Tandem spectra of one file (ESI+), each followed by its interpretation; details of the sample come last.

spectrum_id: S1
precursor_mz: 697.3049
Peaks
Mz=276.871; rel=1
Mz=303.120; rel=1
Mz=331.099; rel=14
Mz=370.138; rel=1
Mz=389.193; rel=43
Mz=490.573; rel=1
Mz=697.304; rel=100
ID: Best ion formula, uncertain: C32H50NaO15+. tR 2.2 min.
Peaks: 331.099 C12H20NaO9+ | 389.193 C20H30NaO6+ | 697.304 precursor

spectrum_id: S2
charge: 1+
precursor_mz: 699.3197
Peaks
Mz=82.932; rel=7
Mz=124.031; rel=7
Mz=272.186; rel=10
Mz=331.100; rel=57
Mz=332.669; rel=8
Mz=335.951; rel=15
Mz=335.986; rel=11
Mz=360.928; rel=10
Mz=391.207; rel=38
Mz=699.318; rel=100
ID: Best ion formula, uncertain: C32H52NaO15+. tR 2.2 min.

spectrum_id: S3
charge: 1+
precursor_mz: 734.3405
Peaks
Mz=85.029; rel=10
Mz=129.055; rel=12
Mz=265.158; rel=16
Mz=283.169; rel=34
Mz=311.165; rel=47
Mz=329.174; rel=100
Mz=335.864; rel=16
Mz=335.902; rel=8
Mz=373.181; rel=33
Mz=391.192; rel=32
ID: Small ions: 129.055 C6H9O3+, 85.029 C4H5O2+. tR 3.7 min.

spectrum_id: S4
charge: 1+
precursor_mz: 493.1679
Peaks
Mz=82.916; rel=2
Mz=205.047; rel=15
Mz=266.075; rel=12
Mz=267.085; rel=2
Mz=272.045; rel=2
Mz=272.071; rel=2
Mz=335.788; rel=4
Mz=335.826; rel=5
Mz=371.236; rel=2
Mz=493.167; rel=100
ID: Best ion formula, uncertain: C19H34KO12+. Another ion of the same compound would help confirm this. tR 3.9 min.

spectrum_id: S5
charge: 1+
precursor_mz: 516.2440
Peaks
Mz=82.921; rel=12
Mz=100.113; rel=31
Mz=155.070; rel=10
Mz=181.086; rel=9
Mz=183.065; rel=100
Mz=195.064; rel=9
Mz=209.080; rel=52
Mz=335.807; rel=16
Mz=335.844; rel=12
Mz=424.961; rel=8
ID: Best ion formula, uncertain: C24H38NO11+. tR 3.9 min.
Peaks: 100.113 C6H14N+ | 155.070 C8H11O3+ | 181.086 C10H13O3+ | 183.065 C9H11O4+ | 195.064 C10H11O4+ | 209.080 C11H13O4+

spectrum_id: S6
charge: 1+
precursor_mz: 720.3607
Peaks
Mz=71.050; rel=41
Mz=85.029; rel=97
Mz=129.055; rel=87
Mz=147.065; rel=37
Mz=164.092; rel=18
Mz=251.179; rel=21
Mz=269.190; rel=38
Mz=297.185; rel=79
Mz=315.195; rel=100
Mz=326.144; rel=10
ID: Best ion formula, uncertain: C37H54NO13+. Another ion of the same compound would help confirm this. tR 3.9 min.
Peaks: 71.050 C4H7O+ | 85.029 C4H5O2+ | 129.055 C6H9O3+ | 147.065 C6H11O4+ | 164.092 C6H14NO4+ | 251.179 C19H23+ | 269.190 C19H25O+ | 297.185 C20H25O2+ | 315.195 C20H27O3+ | 326.144 C12H24NO9+

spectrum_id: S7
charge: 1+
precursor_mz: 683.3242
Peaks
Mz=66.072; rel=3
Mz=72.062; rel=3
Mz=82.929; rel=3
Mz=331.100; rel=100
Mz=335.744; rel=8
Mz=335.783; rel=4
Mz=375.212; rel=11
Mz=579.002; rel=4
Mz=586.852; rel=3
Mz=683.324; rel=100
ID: The ion is C32H52NaO14+. This scan alone may not settle the call. tR 3.9 min.
Peaks: 331.100 C12H20NaO9+ | 375.212 C29H27+ | 683.324 precursor

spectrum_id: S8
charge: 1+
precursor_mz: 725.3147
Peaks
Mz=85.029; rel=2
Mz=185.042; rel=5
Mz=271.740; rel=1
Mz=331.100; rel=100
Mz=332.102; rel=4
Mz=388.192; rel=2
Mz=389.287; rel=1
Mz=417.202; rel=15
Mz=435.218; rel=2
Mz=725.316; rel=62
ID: Best ion formula, uncertain: C37H50NaO13+. tR 3.9 min.
Peaks: 185.042 C6H10NaO5+ | 331.100 C12H20NaO9+ | 417.202 C25H30NaO4+ | 725.316 precursor

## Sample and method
Source: Stokesia
Acquired on: Orbitrap Fusion
Material: stem
Setting: botanical garden, adult live plants
Project: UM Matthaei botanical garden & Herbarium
Tags: Plant peptides
